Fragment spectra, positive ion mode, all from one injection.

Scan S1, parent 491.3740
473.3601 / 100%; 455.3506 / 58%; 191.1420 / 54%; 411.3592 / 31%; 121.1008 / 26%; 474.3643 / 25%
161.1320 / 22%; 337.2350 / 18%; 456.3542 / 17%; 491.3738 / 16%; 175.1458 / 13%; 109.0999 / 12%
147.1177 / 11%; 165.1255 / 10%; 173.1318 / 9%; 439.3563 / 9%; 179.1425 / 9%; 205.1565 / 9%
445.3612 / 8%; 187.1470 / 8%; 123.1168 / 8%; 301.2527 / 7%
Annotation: Tentative composition C30H51O5+. Estimated probability 0.76. Eluted at 5.4 min.
Annotated peaks: 491.3738 = C30H51O5+ precursor | 473.3601 = C30H49O4+ (H2O lost) | 455.3506 = C30H47O3+ (2 H2O lost) | 411.3592 = C29H47O+ (CH4O4 lost) | 337.2350 = C20H33O4+ | 205.1565 = C14H21O+ | 191.1420 = C13H19O+ | 187.1470 = C14H19+ | 179.1425 = C12H19O+ | 173.1318 = C13H17+ | 165.1255 = C11H17O+ | 123.1168 = C9H15+ | 109.0999 = C8H13+

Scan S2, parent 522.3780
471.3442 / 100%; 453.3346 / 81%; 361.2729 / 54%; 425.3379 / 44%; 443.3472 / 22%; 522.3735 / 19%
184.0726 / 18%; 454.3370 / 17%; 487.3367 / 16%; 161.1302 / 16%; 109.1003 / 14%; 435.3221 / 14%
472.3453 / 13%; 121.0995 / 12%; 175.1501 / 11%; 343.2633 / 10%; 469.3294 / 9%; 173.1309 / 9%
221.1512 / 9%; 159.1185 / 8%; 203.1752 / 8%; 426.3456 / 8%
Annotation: Ion C30H52NO6+, likely [M+NH4]+ of C30H48O6; structure open. Eluted at 5.4 min.

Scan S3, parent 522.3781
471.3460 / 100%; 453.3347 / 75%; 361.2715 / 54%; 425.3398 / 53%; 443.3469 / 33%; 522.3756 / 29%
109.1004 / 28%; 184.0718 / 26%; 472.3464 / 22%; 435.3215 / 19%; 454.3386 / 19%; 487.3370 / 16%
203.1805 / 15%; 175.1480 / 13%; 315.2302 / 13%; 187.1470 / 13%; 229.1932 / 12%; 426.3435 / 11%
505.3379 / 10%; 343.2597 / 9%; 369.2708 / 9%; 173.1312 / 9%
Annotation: Ion C30H52NO6+, likely [M+NH4]+ of C30H48O6; structure open. Eluted at 5.4 min.

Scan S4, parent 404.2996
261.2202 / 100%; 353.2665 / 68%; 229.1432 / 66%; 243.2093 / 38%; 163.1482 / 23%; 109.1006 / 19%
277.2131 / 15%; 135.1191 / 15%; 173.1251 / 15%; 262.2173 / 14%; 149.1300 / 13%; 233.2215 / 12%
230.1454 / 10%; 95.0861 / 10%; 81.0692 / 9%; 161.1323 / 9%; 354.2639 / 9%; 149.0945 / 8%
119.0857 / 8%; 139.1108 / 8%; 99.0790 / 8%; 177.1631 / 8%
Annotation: Low-mass fragments fit 139.1108 C9H15O+, 109.1006 C8H13+, 81.0692 C6H9+. No formula scored well. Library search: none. Eluted at 5.4 min.

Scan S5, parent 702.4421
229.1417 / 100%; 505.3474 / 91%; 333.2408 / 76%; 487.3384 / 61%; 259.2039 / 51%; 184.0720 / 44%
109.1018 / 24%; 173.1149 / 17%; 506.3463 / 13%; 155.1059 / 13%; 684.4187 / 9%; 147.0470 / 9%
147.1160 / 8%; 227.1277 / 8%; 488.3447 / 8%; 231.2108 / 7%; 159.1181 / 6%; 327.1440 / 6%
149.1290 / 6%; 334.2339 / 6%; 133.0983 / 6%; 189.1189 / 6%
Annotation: Low-mass fragments fit 155.1059 C9H15O2+, 147.1160 C11H15+. No formula scored well. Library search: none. Eluted at 5.4 min.

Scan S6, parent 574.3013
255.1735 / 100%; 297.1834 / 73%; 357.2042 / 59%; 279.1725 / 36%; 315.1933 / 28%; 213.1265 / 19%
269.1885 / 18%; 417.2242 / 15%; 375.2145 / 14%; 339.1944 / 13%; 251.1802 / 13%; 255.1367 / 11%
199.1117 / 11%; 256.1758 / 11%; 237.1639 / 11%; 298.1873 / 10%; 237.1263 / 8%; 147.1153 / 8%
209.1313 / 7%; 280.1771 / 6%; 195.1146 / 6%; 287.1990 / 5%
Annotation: Ion C31H44NO9+, likely [M+NH4]+ of C31H40O9; structure open. Estimated probability 0.86. Eluted at 5.5 min.
Annotated peaks: 417.2242 = C24H33O6+ | 375.2145 = C22H31O5+ | 357.2042 = C22H29O4+ | 339.1944 = C22H27O3+ | 315.1933 = C20H27O3+ | 297.1834 = C20H25O2+ | 287.1990 = C19H27O2+ | 279.1725 = C20H23O+ | 269.1885 = C19H25O+ | 255.1735 = C18H23O+ | 255.1367 = C17H19O2+ | 237.1263 = C17H17O+ | 213.1265 = C15H17O+ | 209.1313 = C16H17+ | 195.1146 = C15H15+ | 147.1153 = C11H15+

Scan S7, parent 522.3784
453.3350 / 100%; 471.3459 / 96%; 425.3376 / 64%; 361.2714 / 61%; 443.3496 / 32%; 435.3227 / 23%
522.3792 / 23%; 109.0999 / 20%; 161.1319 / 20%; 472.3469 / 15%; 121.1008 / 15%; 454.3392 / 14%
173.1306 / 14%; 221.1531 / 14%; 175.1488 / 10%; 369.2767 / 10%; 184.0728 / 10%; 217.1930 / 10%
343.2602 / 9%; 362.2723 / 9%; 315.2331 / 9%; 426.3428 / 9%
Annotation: Ion formula C30H52NO6+; adduct and structure open. Eluted at 5.5 min.

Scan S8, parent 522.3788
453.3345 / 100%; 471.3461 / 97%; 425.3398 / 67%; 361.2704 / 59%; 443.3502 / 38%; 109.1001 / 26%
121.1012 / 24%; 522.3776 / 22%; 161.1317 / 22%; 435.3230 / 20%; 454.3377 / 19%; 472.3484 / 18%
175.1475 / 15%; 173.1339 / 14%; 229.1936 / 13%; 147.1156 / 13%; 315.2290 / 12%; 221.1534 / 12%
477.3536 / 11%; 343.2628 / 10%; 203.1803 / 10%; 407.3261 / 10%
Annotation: Ion C30H52NO6+, likely [M+NH4]+ of C30H48O6; structure open. Estimated probability 0.95. Eluted at 5.5 min.
Annotated peaks: 522.3776 = C30H52NO6+ precursor | 477.3536 = C29H49O5+ (CH3NO lost) | 443.3502 = C29H47O3+ (CH5NO3 lost) | 425.3398 = C29H45O2+ (CH7NO4 lost) | 361.2704 = C23H37O3+ | 315.2290 = C21H31O2+ | 229.1936 = C17H25+ | 175.1475 = C13H19+ | 147.1156 = C11H15+ | 109.1001 = C8H13+

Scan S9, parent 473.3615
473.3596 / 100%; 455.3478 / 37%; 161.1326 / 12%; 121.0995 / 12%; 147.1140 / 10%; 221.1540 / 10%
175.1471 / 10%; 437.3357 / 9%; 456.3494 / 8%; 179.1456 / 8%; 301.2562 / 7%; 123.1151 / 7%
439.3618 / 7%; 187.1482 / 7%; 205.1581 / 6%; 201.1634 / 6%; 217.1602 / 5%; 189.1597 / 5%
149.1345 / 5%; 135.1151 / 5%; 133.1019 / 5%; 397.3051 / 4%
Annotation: Ion formula C30H49O4+; adduct and structure open. This scan alone may not settle the call. Eluted at 5.5 min.

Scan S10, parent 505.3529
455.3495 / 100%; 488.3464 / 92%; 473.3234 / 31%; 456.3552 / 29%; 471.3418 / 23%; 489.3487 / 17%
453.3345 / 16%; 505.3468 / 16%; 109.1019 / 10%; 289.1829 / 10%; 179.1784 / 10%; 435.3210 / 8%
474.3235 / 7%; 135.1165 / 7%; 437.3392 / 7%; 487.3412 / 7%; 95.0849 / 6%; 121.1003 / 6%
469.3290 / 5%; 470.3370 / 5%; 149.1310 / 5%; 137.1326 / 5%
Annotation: Ion C30H49O6+, likely [M+H]+ of C30H48O6; structure open. Eluted at 5.5 min.

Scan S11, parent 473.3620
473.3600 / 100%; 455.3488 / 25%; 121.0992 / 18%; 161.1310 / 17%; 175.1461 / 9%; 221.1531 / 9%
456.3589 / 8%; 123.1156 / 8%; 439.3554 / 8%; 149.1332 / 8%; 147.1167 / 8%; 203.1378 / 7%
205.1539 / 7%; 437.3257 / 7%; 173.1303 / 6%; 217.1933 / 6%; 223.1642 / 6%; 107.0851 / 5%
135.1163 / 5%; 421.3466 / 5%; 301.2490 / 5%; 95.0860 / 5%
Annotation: Ion C30H49O4+, likely [M+H]+ of C30H48O4; structure open. Estimated probability 0.82. Eluted at 5.5 min.
Annotated peaks: 473.3600 = C30H49O4+ precursor | 456.3589 = C30H48O3+• | 455.3488 = C30H47O3+ (H2O lost) | 221.1531 = C14H21O2+ | 217.1933 = C16H25+ | 175.1461 = C13H19+ | 147.1167 = C11H15+ | 135.1163 = C10H15+ | 123.1156 = C9H15+ | 107.0851 = C8H11+

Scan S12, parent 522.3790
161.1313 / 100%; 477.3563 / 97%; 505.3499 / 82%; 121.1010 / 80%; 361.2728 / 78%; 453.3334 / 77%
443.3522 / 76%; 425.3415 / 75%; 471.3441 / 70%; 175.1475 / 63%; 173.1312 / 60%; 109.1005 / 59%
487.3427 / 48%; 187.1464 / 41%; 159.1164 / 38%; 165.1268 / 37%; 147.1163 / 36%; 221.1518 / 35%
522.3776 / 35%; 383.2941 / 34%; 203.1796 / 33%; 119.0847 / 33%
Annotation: Tentative composition C30H52NO6+. Estimated probability 0.89. Eluted at 5.5 min.
Annotated peaks: 522.3776 = C30H52NO6+ precursor | 505.3499 = C30H49O6+ (NH3 lost) | 477.3563 = C29H49O5+ (CH3NO lost) | 361.2728 = C23H37O3+ | 221.1518 = C14H21O2+ | 187.1464 = C14H19+ | 175.1475 = C13H19+ | 173.1312 = C13H17+ | 165.1268 = C11H17O+ | 159.1164 = C12H15+ | 147.1163 = C11H15+ | 119.0847 = C9H11+ | 109.1005 = C8H13+

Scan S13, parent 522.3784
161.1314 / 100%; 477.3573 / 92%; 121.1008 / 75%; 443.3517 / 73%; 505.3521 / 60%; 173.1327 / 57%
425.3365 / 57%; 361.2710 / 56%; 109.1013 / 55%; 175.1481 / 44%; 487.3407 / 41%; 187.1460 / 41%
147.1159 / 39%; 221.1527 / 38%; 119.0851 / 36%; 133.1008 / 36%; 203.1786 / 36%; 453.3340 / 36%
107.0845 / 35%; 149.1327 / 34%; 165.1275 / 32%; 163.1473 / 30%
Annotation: Ion C30H52NO6+, likely [M+NH4]+ of C30H48O6; structure open. Estimated probability 0.78. Eluted at 5.6 min.
Annotated peaks: 487.3407 = C30H47O5+ (H2O + NH3 lost) | 361.2710 = C23H37O3+ | 221.1527 = C14H21O2+ | 203.1786 = C15H23+ | 187.1460 = C14H19+ | 163.1473 = C12H19+ | 147.1159 = C11H15+ | 133.1008 = C10H13+ | 119.0851 = C9H11+ | 109.1013 = C8H13+ | 107.0845 = C8H11+

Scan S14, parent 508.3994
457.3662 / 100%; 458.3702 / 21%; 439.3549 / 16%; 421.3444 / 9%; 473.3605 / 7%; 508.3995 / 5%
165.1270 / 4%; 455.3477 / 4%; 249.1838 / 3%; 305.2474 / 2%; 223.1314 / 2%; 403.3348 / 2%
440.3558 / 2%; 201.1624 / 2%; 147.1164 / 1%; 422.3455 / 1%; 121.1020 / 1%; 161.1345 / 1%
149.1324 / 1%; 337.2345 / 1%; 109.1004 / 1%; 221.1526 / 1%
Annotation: Ion C30H54NO5+, likely [M+NH4]+ of C30H50O5; structure open. Eluted at 5.6 min.

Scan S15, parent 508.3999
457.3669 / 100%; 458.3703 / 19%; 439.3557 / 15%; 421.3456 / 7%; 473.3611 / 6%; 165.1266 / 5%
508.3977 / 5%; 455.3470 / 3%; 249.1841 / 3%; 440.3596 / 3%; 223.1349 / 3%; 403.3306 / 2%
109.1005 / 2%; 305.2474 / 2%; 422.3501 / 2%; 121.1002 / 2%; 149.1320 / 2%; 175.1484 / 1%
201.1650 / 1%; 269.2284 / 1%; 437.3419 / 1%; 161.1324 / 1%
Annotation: Ion C30H54NO5+, likely [M+NH4]+ of C30H50O5; structure open. Eluted at 5.6 min.

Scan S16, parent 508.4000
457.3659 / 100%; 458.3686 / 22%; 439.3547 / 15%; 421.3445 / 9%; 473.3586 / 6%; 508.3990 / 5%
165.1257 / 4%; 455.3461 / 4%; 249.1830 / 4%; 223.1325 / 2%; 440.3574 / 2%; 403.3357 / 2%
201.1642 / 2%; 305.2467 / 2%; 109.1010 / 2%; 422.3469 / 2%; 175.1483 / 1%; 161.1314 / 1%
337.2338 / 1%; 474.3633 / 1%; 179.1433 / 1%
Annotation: Ion C30H54NO5+, likely [M+NH4]+ of C30H50O5; structure open. Eluted at 5.6 min.

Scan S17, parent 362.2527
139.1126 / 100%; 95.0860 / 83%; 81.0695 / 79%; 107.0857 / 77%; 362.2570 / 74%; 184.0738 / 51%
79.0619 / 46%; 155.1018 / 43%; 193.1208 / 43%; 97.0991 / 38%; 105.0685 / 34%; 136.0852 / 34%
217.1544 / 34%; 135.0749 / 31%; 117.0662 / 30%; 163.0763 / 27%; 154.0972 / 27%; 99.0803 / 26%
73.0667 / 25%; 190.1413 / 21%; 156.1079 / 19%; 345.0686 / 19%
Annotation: Low-mass fragments fit 105.0685 C8H9+, 99.0803 C6H11O+, 81.0695 C6H9+. No formula scored well. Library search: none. Eluted at 5.6 min.

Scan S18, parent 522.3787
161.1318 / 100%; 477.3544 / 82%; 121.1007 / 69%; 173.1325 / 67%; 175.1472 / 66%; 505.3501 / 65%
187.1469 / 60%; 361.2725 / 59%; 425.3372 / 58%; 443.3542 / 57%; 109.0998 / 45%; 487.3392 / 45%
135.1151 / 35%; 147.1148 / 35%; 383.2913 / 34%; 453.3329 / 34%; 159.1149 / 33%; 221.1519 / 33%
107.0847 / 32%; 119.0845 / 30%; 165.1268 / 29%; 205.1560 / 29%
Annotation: Ion C30H52NO6+, likely [M+NH4]+ of C30H48O6; structure open. Estimated probability 0.78. Eluted at 5.6 min.
Annotated peaks: 505.3501 = C30H49O6+ (NH3 lost) | 487.3392 = C30H47O5+ (H2O + NH3 lost) | 477.3544 = C29H49O5+ (CH3NO lost) | 425.3372 = C29H45O2+ (CH7NO4 lost) | 361.2725 = C23H37O3+ | 221.1519 = C14H21O2+ | 187.1469 = C14H19+ | 175.1472 = C13H19+ | 165.1268 = C11H17O+ | 159.1149 = C12H15+ | 135.1151 = C10H15+ | 119.0845 = C9H11+ | 109.0998 = C8H13+ | 107.0847 = C8H11+

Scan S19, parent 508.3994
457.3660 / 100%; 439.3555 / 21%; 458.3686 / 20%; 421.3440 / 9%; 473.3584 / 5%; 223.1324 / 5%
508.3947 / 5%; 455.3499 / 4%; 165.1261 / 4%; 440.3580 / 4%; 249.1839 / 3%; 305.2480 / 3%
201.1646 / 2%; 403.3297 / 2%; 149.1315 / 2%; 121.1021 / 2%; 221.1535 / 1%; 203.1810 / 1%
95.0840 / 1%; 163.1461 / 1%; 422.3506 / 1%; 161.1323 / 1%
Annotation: Ion C30H54NO5+, likely [M+NH4]+ of C30H50O5; structure open. Eluted at 5.6 min.

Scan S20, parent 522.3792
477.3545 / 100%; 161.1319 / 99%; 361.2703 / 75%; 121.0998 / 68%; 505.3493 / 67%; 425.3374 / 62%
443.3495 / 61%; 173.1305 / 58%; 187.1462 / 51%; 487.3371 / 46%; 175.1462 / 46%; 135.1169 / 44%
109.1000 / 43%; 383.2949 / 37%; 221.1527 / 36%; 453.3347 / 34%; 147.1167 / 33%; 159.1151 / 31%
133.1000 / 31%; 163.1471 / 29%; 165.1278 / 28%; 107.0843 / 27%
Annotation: Tentative composition C30H52NO6+. Estimated probability 0.89. Eluted at 5.6 min.
Annotated peaks: 505.3493 = C30H49O6+ (NH3 lost) | 487.3371 = C30H47O5+ (H2O + NH3 lost) | 477.3545 = C29H49O5+ (CH3NO lost) | 443.3495 = C29H47O3+ (CH5NO3 lost) | 425.3374 = C29H45O2+ (CH7NO4 lost) | 361.2703 = C23H37O3+ | 221.1527 = C14H21O2+ | 187.1462 = C14H19+ | 175.1462 = C13H19+ | 173.1305 = C13H17+ | 163.1471 = C12H19+ | 159.1151 = C12H15+ | 147.1167 = C11H15+ | 135.1169 = C10H15+ | 133.1000 = C10H13+ | 109.1000 = C8H13+ | 107.0843 = C8H11+

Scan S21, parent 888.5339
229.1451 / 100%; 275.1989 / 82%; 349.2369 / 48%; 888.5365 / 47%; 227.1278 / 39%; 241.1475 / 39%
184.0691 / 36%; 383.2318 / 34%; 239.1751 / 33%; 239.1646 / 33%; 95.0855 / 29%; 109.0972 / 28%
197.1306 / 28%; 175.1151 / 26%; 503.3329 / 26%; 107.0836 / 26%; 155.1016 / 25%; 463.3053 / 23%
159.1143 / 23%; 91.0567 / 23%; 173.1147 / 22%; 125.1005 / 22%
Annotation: Low-mass fragments fit 95.0855 C7H11+. No formula scored well. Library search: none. Eluted at 5.6 min.

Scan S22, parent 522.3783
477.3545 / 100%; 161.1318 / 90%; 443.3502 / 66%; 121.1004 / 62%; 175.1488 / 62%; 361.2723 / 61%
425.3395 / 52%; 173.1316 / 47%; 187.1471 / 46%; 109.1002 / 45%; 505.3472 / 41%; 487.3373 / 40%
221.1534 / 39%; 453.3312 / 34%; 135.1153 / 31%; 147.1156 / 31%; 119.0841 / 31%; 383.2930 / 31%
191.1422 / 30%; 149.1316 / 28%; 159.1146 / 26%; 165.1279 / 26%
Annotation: Ion C30H52NO6+, likely [M+NH4]+ of C30H48O6; structure open. Estimated probability 0.78. Eluted at 5.6 min.
Annotated peaks: 505.3472 = C30H49O6+ (NH3 lost) | 487.3373 = C30H47O5+ (H2O + NH3 lost) | 477.3545 = C29H49O5+ (CH3NO lost) | 443.3502 = C29H47O3+ (CH5NO3 lost) | 425.3395 = C29H45O2+ (CH7NO4 lost) | 361.2723 = C23H37O3+ | 191.1422 = C13H19O+ | 187.1471 = C14H19+ | 173.1316 = C13H17+ | 149.1316 = C11H17+ | 147.1156 = C11H15+ | 135.1153 = C10H15+ | 119.0841 = C9H11+ | 109.1002 = C8H13+

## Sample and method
Organism or sample type: Euphorbia acanthothamnos
Acquired on: maXis
Preparation in this study: Frozen whole plants ground, extracted with ethyl acetate then acetonitrile under sonication, redissolved at 10 mg/ml in methanol/acetonitrile 3:7 with ammonium formate; qTOF maXis II, ESI positive, reverse phase C18.
Method: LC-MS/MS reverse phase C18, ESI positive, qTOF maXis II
Material: whole plant, pooled specimens
Setting: botanical garden greenhouse
Extract: ethyl acetate then acetonitrile
Dataset: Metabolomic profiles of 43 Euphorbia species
Keywords: Euphorbia, LC-MS
